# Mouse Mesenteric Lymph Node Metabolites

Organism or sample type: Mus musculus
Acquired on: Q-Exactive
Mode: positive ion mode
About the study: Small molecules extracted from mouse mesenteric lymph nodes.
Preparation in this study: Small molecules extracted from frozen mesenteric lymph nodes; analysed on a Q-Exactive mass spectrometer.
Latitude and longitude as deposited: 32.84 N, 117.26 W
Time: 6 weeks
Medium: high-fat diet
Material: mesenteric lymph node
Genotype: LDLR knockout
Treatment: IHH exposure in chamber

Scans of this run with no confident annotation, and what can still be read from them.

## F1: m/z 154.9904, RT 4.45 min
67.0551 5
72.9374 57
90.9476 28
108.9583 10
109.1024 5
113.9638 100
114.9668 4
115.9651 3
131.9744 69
Reads as inorganic or metal-containing ion. Estimated probability 0.80.

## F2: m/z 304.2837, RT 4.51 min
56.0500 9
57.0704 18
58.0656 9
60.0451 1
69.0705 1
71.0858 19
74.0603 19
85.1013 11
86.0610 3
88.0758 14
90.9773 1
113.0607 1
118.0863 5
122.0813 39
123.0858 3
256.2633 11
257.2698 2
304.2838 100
Likely formula C17H37NO3 ([M+H]+, ion C17H38NO3+). Likely class: Organonitrogen compounds. Estimated probability 0.83.
Possible structures for C17H37NO3 [M+H]+ (probability): N,N-bis(2-hydroxyethyl)tridecan-1-amine oxide, CCCCCCCCCCCCC[N+]([O-])(CCO)CCO (0.49) | something else (0.51)
Assigned peaks: 304.2838 precursor | 256.2633 C16H34NO+ (loss of CH4O2) | 122.0813 C4H12NO3+ | 118.0863 C5H12NO2+ | 88.0758 C4H10NO+ | 86.0610 C4H8NO+ | 85.1013 C6H13+ | 74.0603 C3H8NO+ | 71.0858 C5H11+ | 58.0656 C3H8N+ | 57.0704 C4H9+ | 56.0500 C3H6N+

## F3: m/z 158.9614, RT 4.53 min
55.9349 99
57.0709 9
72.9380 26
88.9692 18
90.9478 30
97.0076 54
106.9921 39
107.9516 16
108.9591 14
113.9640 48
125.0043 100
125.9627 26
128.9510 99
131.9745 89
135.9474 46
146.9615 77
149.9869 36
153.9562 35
Reads as inorganic or metal-containing ion. Estimated probability 0.80.

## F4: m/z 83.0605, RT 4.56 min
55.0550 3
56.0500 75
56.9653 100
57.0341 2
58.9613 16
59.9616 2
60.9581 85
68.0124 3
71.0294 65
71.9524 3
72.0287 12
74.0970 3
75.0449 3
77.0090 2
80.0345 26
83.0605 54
Ion formula probably C4H7N2+. The call may need more than this one scan. Some main peaks are unassigned, so the spectrum may be mixed.

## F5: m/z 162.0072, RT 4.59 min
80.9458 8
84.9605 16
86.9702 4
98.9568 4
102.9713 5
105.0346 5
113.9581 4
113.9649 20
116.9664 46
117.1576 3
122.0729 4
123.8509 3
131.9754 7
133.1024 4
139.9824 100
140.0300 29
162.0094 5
Reads as inorganic or metal-containing ion. Estimated probability 0.80.

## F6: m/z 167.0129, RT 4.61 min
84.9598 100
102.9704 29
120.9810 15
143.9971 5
Likely calcium adduct ion: CaC5H7N2O2+. Estimated probability 0.89.

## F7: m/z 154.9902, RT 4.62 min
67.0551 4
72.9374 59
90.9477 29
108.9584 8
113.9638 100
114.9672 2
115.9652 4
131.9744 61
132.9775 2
Reads as inorganic or metal-containing ion. Estimated probability 0.80.

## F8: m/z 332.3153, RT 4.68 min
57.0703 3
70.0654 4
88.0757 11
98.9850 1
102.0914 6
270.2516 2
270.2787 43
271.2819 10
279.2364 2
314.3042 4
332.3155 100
Likely formula C19H41NO3 ([M+H]+, ion C19H42NO3+). Likely class: Organonitrogen compounds. Estimated probability 0.89.
Possible structures for C19H41NO3 [M+H]+ (probability): CCCCCCCCCCCCCN(CCO)CCOCCO (in silico) (0.20) | something else (0.80)
Assigned peaks: 332.3155 precursor | 314.3042 C19H40NO2+ (loss of H2O) | 270.2787 C17H36NO+ (loss of C2H6O2) | 102.0914 C5H12NO+ | 88.0757 C4H10NO+ | 70.0654 C4H8N+ | 57.0703 C4H9+

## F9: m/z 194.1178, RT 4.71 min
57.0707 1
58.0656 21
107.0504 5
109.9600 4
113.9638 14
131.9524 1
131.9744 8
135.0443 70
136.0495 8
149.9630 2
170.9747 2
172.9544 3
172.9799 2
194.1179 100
Likely formula C11H15NO2 ([M+H]+, ion C11H16NO2+). A better scan would help confirm this. Estimated probability 0.81.
Assigned peaks: 194.1179 precursor | 135.0443 C8H7O2+ (loss of C3H9N) | 58.0656 C3H8N+

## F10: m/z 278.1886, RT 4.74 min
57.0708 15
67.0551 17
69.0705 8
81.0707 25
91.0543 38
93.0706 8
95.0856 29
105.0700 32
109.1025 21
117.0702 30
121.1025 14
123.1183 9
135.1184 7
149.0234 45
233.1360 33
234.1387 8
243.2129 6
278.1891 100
Ion formula probably C20H24N+. A better scan would help confirm this. Estimated probability 0.89.
Assigned peaks: 278.1891 precursor | 117.0702 C9H9+ | 105.0700 C8H9+ | 95.0856 C7H11+ | 93.0706 C7H9+ | 91.0543 C7H7+ | 81.0707 C6H9+ | 69.0705 C5H9+ | 67.0551 C5H7+ | 57.0708 C4H9+

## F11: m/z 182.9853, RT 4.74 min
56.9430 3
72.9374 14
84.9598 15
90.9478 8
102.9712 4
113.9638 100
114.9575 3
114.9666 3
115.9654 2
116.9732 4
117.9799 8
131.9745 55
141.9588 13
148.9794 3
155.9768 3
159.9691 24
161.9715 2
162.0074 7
Reads as inorganic or metal-containing ion. Estimated probability 0.80.

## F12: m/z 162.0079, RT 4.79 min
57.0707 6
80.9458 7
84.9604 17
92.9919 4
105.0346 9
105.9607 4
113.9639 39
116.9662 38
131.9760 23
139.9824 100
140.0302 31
Reads as inorganic or metal-containing ion. Estimated probability 0.80.

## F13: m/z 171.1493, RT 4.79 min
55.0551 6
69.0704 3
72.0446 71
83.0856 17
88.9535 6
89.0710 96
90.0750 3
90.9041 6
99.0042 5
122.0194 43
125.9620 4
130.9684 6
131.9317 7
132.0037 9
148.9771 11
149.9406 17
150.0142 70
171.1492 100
[M+H]+ of C9H18N2O; best candidate, uncertain: 3-Cyclohexyl-1,1-dimethylurea, CN(C)C(=O)NC1CCCCC1. Estimated probability 0.62.
Possible structures for C9H18N2O [M+H]+ (probability): 3-Cyclohexyl-1,1-dimethylurea, CN(C)C(=O)NC1CCCCC1 (0.62) | something else (0.38)
Assigned peaks: 171.1492 precursor | 89.0710 C3H9N2O+ (loss of C6H10) | 83.0856 C6H11+ (loss of C3H8N2O) | 72.0446 C3H6NO+ (loss of C6H13N) | 55.0551 C4H7+

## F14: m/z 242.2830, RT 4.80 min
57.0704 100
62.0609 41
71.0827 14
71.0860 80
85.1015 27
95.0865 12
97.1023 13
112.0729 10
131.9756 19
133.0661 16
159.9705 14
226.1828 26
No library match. No confident formula. Low-mass fragments fit 85.1015 C6H13+, 71.0860 C5H11+, 57.0704 C4H9+.

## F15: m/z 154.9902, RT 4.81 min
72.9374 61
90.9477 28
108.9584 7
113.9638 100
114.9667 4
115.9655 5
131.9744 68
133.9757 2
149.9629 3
Reads as inorganic or metal-containing ion. Estimated probability 0.80.

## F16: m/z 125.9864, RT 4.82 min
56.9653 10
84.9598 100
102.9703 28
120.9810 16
Likely calcium adduct ion: CaC3H4NO2+. Estimated probability 0.65.

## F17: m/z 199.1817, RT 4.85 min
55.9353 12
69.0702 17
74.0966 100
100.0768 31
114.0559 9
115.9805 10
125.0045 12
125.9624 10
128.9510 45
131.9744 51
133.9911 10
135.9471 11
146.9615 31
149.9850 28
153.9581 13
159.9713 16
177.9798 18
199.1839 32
Likely formula C11H22N2O ([M+H]+, ion C11H23N2O+). Some main peaks are unassigned, so the spectrum may be mixed.

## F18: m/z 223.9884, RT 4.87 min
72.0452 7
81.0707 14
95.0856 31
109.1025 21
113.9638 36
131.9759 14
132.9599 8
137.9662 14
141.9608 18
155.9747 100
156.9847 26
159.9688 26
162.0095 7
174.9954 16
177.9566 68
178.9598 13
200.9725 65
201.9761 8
Reads as inorganic or metal-containing ion. Estimated probability 0.80.

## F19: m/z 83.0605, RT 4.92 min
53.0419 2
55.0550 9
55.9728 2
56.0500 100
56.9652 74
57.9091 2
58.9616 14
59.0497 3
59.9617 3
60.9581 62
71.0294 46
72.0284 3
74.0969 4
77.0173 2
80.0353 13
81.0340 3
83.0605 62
Composition C4H7N2+; not identified further. A better scan would help confirm this. Some main peaks are unassigned, so the spectrum may be mixed.

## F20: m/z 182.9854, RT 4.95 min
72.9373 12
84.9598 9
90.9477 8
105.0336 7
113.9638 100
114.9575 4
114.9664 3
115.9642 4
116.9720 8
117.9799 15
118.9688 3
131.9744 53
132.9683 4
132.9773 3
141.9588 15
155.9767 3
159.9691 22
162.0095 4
Reads as inorganic or metal-containing ion. Estimated probability 0.80.

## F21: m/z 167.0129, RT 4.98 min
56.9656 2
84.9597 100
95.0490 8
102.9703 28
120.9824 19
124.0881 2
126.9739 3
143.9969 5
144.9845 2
Reads as inorganic or metal-containing ion. Estimated probability 0.80.

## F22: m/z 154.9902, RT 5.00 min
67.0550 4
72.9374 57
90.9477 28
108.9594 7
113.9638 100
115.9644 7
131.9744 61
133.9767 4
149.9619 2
Reads as inorganic or metal-containing ion. Estimated probability 0.80.

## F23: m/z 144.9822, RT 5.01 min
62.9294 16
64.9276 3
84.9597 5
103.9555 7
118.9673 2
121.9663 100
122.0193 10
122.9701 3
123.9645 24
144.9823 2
Reads as inorganic or metal-containing ion. Estimated probability 0.80.

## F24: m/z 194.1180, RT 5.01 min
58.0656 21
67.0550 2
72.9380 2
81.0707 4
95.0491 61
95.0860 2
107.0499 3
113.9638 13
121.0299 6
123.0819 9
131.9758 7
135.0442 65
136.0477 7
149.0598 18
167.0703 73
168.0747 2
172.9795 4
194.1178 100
Likely formula C11H15NO2 ([M+H]+, ion C11H16NO2+). Estimated probability 0.74.
Assigned peaks: 194.1178 precursor | 149.0598 C9H9O2+ (loss of C2H7N) | 135.0442 C8H7O2+ (loss of C3H9N) | 107.0499 C7H7O+ (loss of C4H9NO) | 95.0491 C6H7O+ (loss of C5H9NO) | 81.0707 C6H9+ | 58.0656 C3H8N+

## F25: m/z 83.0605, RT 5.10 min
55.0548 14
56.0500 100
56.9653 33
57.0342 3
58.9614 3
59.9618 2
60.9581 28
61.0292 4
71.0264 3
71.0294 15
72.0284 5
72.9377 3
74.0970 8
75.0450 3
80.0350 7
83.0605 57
[M+H]+ of C4H6N2; best candidate, uncertain: Fomepizole, Cc1cn[nH]c1. Likely class: Azoles. Estimated probability 0.50.
Possible structures for C4H6N2 [M+H]+ (probability): Fomepizole, Cc1cn[nH]c1 (0.50) | 4-methylimidazole, Cc1cnc[nH]1 (0.07) | something else (0.43)
Assigned peaks: 83.0605 precursor | 56.0500 C3H6N+ (loss of HCN)
